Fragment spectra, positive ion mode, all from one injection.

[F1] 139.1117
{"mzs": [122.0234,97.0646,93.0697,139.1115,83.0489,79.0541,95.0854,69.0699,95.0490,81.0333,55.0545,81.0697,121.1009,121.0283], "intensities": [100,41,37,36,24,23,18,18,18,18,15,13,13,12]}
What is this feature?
The ion is C9H15O+. (p = 1.00). RT 69 s.
Fragment ions: 55.0545 C4H7+ (C5H8O lost) | 69.0699 C5H9+ (C4H6O lost) | 79.0541 C6H7+ (C3H8O lost) | 81.0333 C5H5O+ (C4H10 lost) | 81.0697 C6H9+ (C3H6O lost) | 83.0489 C5H7O+ (C4H8 lost) | 93.0697 C7H9+ (C2H6O lost) | 95.0490 C6H7O+ (C3H8 lost) | 95.0854 C7H11+ (C2H4O lost) | 97.0646 C6H9O+ (C3H6 lost) | 121.1009 C9H13+ (H2O lost) | 139.1115 C9H15O+ (precursor)

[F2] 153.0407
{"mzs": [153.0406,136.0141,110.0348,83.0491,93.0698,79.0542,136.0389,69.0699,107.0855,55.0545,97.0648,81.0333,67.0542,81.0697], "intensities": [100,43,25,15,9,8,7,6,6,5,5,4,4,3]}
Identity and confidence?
[M+H]+ of C5H4N4O2; best candidate, uncertain: Oxypurinol, O=c1nc2[nH][nH]cc-2c(=O)[nH]1. (p = 0.58). RT 67 s.
Fragment ions: 110.0348 C4H4N3O+ (HNCO lost) | 153.0406 C5H5N4O2+ (precursor)
Ranked candidates for C5H4N4O2 [M+H]+: Oxypurinol, O=c1nc2[nH][nH]cc-2c(=O)[nH]1: 0.58 | none of these: 0.42

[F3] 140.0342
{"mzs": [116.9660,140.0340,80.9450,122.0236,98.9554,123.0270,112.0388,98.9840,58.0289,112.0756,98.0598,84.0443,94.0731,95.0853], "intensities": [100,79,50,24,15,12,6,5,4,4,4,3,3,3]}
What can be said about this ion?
Ion C6H6NO3+, likely [M+H]+ of C6H5NO3; structure open. Some main peaks are unassigned, so the spectrum may be mixed. RT 67 s.

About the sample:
Organism or sample type: Mus musculus
Acquired on: Q Exactive
Dataset: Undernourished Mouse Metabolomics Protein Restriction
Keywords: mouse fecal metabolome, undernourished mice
